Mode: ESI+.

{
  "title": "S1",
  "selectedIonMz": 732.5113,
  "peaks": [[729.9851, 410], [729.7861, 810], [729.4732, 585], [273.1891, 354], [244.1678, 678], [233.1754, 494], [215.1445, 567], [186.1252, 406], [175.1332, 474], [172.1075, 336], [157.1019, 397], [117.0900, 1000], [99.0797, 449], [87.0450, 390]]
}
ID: By mass alone: 172.1075 C7H14N3O2+. It comes off at 7.7 min.

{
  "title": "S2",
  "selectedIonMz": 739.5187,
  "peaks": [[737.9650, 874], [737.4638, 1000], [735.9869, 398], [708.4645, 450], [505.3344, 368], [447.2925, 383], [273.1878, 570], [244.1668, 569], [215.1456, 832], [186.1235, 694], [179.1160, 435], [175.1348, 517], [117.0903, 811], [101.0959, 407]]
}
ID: By mass alone: 101.0959 C6H13O+. It comes off at 7.9 min.

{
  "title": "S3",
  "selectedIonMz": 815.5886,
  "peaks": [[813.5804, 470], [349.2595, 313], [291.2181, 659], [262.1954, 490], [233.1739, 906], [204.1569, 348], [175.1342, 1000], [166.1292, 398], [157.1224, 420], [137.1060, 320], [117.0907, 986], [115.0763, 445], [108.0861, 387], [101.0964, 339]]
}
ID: By mass alone: 157.1224 C9H17O2+, 117.0907 C6H13O2+, 101.0964 C6H13O+. It comes off at 8.4 min.

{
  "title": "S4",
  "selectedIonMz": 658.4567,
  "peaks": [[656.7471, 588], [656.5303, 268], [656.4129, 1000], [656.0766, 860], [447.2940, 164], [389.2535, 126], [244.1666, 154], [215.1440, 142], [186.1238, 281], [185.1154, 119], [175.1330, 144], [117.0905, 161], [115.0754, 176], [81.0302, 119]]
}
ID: By mass alone: 115.0754 C6H11O2+. It comes off at 7.7 min.

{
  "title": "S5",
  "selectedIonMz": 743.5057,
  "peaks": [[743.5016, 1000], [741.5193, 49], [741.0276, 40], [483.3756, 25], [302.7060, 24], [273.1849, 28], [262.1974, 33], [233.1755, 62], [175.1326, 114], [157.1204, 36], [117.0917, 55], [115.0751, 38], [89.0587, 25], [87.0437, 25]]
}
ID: By mass alone: 115.0751 C6H11O2+, 87.0437 C4H7O2+. It comes off at 7.7 min.

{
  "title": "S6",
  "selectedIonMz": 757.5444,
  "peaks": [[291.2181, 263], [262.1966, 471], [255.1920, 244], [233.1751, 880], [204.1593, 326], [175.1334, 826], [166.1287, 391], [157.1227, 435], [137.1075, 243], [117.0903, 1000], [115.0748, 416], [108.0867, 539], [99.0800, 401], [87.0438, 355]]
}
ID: By mass alone: 157.1227 C9H17O2+, 137.1075 C8H13N2+, 87.0438 C4H7O2+. It comes off at 8.1 min.

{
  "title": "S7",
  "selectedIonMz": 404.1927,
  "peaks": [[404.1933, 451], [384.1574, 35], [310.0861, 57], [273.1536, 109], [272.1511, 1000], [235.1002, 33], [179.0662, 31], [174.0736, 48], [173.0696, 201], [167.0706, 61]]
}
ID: Neutral losses: C5H8O4 to 272.1511. By mass alone: 167.0706 C9H11O3+. It comes off at 3.0 min.

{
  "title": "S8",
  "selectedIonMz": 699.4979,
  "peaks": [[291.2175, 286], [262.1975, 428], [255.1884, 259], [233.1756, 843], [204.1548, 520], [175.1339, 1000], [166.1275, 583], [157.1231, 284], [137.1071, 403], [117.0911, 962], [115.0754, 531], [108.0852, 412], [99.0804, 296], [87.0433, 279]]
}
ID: By mass alone: 137.1071 C8H13N2+, 117.0911 C6H13O2+, 115.0754 C6H11O2+, 99.0804 C6H11O+, 87.0433 C4H7O2+. It comes off at 7.8 min.

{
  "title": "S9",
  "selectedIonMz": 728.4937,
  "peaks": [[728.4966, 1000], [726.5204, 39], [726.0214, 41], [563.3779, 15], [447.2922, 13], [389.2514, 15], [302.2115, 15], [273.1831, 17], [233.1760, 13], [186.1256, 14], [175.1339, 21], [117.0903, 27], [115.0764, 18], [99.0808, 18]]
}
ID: By mass alone: 99.0808 C6H11O+. It comes off at 8.0 min.

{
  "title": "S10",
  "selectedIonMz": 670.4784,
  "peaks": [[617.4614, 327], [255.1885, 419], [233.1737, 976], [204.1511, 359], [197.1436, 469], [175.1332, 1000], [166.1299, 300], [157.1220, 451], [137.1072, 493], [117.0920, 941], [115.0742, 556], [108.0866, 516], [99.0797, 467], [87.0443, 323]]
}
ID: By mass alone: 157.1220 C9H17O2+, 137.1072 C8H13N2+, 87.0443 C4H7O2+. It comes off at 7.6 min.

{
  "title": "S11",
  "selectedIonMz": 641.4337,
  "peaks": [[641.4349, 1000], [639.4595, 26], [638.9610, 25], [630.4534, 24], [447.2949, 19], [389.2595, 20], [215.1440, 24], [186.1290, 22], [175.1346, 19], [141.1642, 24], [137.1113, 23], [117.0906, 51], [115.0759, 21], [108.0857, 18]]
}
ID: By mass alone: 141.1642 C10H21+, 117.0906 C6H13O2+, 115.0759 C6H11O2+. It comes off at 7.5 min.

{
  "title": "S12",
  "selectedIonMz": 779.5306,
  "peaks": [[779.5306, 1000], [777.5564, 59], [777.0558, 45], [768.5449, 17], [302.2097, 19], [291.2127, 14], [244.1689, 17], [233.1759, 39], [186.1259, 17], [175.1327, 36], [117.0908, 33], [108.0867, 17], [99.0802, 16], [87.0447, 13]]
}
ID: By mass alone: 117.0908 C6H13O2+, 99.0802 C6H11O+. It comes off at 8.1 min.

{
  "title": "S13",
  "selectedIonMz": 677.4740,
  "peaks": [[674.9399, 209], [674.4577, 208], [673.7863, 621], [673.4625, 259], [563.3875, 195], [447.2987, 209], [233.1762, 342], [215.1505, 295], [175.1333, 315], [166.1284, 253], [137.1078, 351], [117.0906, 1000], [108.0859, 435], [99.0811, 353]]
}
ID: By mass alone: 137.1078 C8H13N2+. It comes off at 9.1 min.

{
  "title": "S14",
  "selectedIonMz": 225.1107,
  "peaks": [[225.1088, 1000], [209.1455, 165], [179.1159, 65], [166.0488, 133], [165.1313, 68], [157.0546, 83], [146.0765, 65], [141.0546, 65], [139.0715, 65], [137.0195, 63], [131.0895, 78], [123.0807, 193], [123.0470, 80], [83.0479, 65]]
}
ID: Tentative composition C10H18NaO4+. A better scan would help confirm this. It comes off at 2.3 min.

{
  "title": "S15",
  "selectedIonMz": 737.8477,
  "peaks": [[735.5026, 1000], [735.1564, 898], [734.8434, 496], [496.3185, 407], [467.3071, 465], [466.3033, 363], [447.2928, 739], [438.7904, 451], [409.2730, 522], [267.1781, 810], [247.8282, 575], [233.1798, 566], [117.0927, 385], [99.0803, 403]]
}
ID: By mass alone: 99.0803 C6H11O+. It comes off at 10.5 min.

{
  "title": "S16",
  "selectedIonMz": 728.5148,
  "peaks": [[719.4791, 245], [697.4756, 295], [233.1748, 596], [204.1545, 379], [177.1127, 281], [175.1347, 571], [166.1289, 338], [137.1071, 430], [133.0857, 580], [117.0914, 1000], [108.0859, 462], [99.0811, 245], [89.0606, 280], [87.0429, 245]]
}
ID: Tentative composition C36H74NO13+. The call may need more than this one scan. It comes off at 7.9 min.
